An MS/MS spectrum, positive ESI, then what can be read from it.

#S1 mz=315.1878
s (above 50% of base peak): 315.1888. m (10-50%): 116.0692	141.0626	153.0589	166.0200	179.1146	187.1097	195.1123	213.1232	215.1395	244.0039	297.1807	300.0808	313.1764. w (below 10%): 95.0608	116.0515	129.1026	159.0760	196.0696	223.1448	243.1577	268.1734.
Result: Low-mass fragments fit 116.0692 C5H10NO2+, 95.0608 C5H7N2+. RT = 54 s

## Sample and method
Organisms in the study include: Homo sapiens, Rattus norvegicus
Instrument: maXis
Preparation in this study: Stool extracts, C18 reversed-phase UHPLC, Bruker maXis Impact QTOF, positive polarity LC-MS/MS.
Material: stool
Method: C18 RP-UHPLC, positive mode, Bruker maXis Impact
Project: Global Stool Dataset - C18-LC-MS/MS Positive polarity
Tags: Stool
